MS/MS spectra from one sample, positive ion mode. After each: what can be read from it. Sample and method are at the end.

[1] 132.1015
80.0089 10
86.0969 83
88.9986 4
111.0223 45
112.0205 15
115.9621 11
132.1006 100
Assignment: Tentatively Leucine, CC(C)CC(N)C(=O)O or a related isomer (C6H13NO2, [M+H]+). Likely class: Carboxylic acids and derivatives. A better scan would help confirm this. (p = 0.55). RT 11.8 min.
Fragment ions: 132.1006 C6H14NO2+ precursor; 86.0969 C5H12N+
Chance of each structure for C6H13NO2 [M+H]+: Leucine, CC(C)CC(N)C(=O)O 0.55; Isoleucine, CCC(C)C(N)C(=O)O 0.07; other 0.38

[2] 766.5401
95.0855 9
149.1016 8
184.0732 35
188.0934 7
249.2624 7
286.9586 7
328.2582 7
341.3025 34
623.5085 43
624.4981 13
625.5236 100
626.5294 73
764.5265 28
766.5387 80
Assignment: Ion formula C43H77NO8P+; adduct and structure open. RT 11.8 min.

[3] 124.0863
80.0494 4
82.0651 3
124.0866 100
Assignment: C6H10N3+; most likely C6H9N3 as [M+H]+. No structure assigned. A better scan would help confirm this. (p = 0.83). RT 11.9 min.
Fragment ions: 124.0866 C6H10N3+ precursor; 82.0651 C5H8N+; 80.0494 C5H6N+
Chance of each structure for C6H9N3 [M+H]+: 2-amino-4,6-dimethylpyrimidine, Cc1cc(C)nc(N)n1 0.30; 2,5-dimethylpyrimidin-4-amine, Cc1ncc(C)c(N)n1 0.23; 3,3'-Iminobispropanenitrile, N#CCCNCCC#N 0.03; other 0.44

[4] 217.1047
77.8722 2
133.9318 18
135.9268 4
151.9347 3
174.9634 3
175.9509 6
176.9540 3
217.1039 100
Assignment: Reads as inorganic or metal-containing ion. A better scan would help confirm this. (p = 0.78). RT 12.0 min.

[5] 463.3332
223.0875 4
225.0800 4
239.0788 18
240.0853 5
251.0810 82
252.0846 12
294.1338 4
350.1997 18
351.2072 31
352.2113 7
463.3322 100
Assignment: Tentatively 1,4-bis(octylamino)anthracene-9,10-dione, CCCCCCCCNc1ccc(NCCCCCCCC)c2c1C(=O)c1ccccc1C2=O or a related isomer (C30H42N2O2, [M+H]+). (p = 0.52). RT 11.8 min.
Fragment ions: 463.3322 C30H43N2O2+ precursor; 351.2072 C22H27N2O2+; 251.0810 C15H11N2O2+; 223.0875 C14H11N2O+
Chance of each structure for C30H42N2O2 [M+H]+: 1,4-bis(octylamino)anthracene-9,10-dione, CCCCCCCCNc1ccc(NCCCCCCCC)c2c1C(=O)c1ccccc1C2=O 0.26; 1,4-bis(2-ethylhexylamino)anthracene-9,10-dione, CCCCC(CC)CNc1ccc(NCC(CC)CCCC)c2c1C(=O)c1ccccc1C2=O 0.26; other 0.48

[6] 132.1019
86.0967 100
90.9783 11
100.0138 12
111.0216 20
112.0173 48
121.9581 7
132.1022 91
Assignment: Tentatively Leucine, CC(C)CC(N)C(=O)O or a related isomer (C6H13NO2, [M+H]+). A better scan would help confirm this. (p = 0.57). RT 11.8 min.
Fragment ions: 132.1022 C6H14NO2+ precursor; 86.0967 C5H12N+
Chance of each structure for C6H13NO2 [M+H]+: Leucine, CC(C)CC(N)C(=O)O 0.57; Isoleucine, CCC(C)C(N)C(=O)O 0.07; other 0.36

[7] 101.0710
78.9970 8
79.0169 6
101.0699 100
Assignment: Ion formula C4H9N2O+; adduct and structure open. A better scan would help confirm this. RT 11.4 min.

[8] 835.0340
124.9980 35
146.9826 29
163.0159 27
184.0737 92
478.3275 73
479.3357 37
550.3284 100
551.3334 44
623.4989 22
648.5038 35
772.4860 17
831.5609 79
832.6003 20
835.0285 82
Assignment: Unknown. RT 11.3 min.

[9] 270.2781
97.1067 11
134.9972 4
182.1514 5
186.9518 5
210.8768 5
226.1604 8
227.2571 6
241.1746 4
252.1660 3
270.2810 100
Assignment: Tentative composition C17H36NO+. A better scan would help confirm this. RT 11.6 min.

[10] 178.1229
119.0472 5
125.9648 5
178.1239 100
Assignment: Ion formula C11H16NO+; adduct and structure open. A better scan would help confirm this. RT 11.3 min.

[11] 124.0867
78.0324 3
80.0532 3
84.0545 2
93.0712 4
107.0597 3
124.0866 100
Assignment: C6H10N3+; most likely C6H9N3 as [M+H]+. No structure assigned. (p = 0.94). RT 11.4 min.
Fragment ions: 124.0866 C6H10N3+ precursor; 107.0597 C6H7N2+; 84.0545 C3H6N3+; 78.0324 C5H4N+
Chance of each structure for C6H9N3 [M+H]+: benzene-1,2,3-triamine, Nc1cccc(N)c1N 0.40; benzene-1,2,4-triamine, Nc1ccc(N)c(N)c1 0.13; 4-methylpyridine-2,3-diamine, Cc1ccnc(N)c1N 0.05; other 0.42

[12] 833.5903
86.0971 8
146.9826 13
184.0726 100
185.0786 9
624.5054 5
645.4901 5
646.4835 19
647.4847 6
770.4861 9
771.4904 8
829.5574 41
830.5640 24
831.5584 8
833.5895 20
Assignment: Tentative composition C48H83NO8P+. The selected precursor is its M+1 isotope peak. (p = 0.63). RT 11.6 min.

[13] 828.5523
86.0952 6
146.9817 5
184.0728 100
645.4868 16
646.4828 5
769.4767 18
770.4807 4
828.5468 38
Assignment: Tentative composition C46H80NNaO8P+. (p = 0.89). RT 11.8 min.
Fragment ions: 828.5468 C46H80NNaO8P+ precursor; 769.4767 C43H71NaO8P+; 146.9817 C2H5NaO4P+; 86.0952 C5H12N+

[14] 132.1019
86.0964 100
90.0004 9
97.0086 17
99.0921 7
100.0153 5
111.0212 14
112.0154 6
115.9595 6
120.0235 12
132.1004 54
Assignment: Tentatively Leucine, CC(C)CC(N)C(=O)O or a related isomer (C6H13NO2, [M+H]+). Likely class: Carboxylic acids and derivatives. A better scan would help confirm this. (p = 0.58). RT 11.9 min.
Fragment ions: 132.1004 C6H14NO2+ precursor; 86.0964 C5H12N+
Chance of each structure for C6H13NO2 [M+H]+: Leucine, CC(C)CC(N)C(=O)O 0.58; Isoleucine, CCC(C)C(N)C(=O)O 0.08; other 0.34

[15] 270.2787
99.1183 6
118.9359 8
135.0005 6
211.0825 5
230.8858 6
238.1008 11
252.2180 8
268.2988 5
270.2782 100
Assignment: Tentative composition C17H36NO+. RT 11.7 min.

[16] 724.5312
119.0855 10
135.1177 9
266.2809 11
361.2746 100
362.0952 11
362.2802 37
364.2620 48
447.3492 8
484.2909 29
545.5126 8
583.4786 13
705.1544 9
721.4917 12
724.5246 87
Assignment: Tentative composition C41H75NO7P+. Likely class: Glycerophospholipids. (p = 0.82). RT 11.9 min.
Fragment ions: 724.5246 C41H75NO7P+ precursor; 447.3492 C28H47O4+; 361.2746 C23H37O3+; 135.1177 C10H15+; 119.0855 C9H11+

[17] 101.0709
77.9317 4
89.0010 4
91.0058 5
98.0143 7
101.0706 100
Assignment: Tentative composition C4H9N2O+. RT 11.6 min.

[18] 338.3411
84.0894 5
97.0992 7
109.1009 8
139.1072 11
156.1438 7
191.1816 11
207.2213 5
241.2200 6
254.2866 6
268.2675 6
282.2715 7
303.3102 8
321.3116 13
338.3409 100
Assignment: Tentative composition C22H44NO+. RT 12.0 min.

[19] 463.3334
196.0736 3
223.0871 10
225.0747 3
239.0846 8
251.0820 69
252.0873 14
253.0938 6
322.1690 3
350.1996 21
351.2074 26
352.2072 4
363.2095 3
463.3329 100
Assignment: Tentatively 1,4-bis(octylamino)anthracene-9,10-dione, CCCCCCCCNc1ccc(NCCCCCCCC)c2c1C(=O)c1ccccc1C2=O or a related isomer (C30H42N2O2, [M+H]+). Likely class: Anthracenes. (p = 0.52). RT 11.8 min.
Fragment ions: 463.3329 C30H43N2O2+ precursor; 351.2074 C22H27N2O2+; 251.0820 C15H11N2O2+; 239.0846 C19H11+; 223.0871 C14H11N2O+; 196.0736 C13H10NO+
Chance of each structure for C30H42N2O2 [M+H]+: 1,4-bis(octylamino)anthracene-9,10-dione, CCCCCCCCNc1ccc(NCCCCCCCC)c2c1C(=O)c1ccccc1C2=O 0.26; 1,4-bis(2-ethylhexylamino)anthracene-9,10-dione, CCCCC(CC)CNc1ccc(NCC(CC)CCCC)c2c1C(=O)c1ccccc1C2=O 0.26; other 0.48

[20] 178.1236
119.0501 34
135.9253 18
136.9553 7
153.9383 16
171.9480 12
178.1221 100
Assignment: Tentative composition C11H16NO+. A better scan would help confirm this. RT 12.0 min.

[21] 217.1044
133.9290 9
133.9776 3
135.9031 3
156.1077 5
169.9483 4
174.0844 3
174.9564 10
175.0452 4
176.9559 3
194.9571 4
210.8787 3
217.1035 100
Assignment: Reads as inorganic or metal-containing ion. A better scan would help confirm this. (p = 0.77). RT 12.1 min.

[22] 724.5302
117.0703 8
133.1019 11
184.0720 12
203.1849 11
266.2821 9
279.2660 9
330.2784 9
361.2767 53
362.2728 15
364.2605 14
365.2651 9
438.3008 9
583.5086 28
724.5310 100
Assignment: Tentative composition C41H75NO7P+. Likely class: Glycerophospholipids. (p = 0.83). RT 11.9 min.
Fragment ions: 724.5310 C41H75NO7P+ precursor; 583.5086 C39H67O3+; 365.2651 C22H37O4+; 330.2784 C22H36NO+; 279.2660 C19H35O+; 266.2821 C18H36N+; 184.0720 C5H15NO4P+; 133.1019 C10H13+; 117.0703 C9H9+

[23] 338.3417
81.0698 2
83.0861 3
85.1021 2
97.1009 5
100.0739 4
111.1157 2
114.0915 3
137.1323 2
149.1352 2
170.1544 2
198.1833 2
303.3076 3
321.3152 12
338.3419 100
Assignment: Likely the lipid FA 22:1 amide (C22H43NO, [M+H]+). (p = 0.77). RT 11.9 min.
Fragment ions: 338.3419 C22H44NO+ precursor; 321.3152 C22H41O+; 198.1833 C12H24NO+; 170.1544 C10H20NO+; 137.1323 C10H17+; 114.0915 C6H12NO+; 111.1157 C8H15+; 97.1009 C7H13+; 85.1021 C6H13+; 83.0861 C6H11+; 81.0698 C6H9+

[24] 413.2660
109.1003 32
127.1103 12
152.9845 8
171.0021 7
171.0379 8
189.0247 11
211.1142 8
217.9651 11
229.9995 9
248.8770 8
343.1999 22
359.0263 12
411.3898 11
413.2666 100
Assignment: Tentative composition C24H38NaO4+. A better scan would help confirm this. RT 12.0 min.

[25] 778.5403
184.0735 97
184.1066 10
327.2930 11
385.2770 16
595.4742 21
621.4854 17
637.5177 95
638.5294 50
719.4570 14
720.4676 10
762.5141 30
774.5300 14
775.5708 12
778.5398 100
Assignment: Tentative composition C44H77NO8P+. Likely class: Glycerophospholipids. (p = 0.75). RT 11.5 min.
Fragment ions: 778.5398 C44H77NO8P+ precursor; 637.5177 C42H69O4+; 184.0735 C5H15NO4P+

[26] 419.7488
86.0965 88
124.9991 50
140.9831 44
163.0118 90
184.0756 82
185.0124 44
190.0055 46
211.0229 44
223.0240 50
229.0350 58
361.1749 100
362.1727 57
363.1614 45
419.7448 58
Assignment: Not annotated. RT 11.9 min.

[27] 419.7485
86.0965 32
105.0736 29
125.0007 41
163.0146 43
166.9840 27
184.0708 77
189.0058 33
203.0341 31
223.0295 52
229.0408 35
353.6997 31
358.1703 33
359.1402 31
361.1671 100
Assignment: Unassigned. RT 12.0 min.

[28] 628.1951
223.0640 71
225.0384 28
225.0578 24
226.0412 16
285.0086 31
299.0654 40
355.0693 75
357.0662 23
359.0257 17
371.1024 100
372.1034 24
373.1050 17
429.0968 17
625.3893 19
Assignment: Reads as siloxane background ion. A better scan would help confirm this. (p = 0.93). RT 11.8 min.

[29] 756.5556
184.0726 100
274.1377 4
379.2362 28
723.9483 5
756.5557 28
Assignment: C42H79NO8P+; most likely C42H78NO8P as [M+H]+. No structure assigned. Likely class: Glycerophospholipids. (p = 0.75). RT 11.6 min.
Fragment ions: 756.5557 C42H79NO8P+ precursor; 379.2362 C22H36O3P+; 184.0726 C5H15NO4P+

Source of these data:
Mass spectrometer: maXis
Run type: pooled QC
Study: CalTech murine model autism study
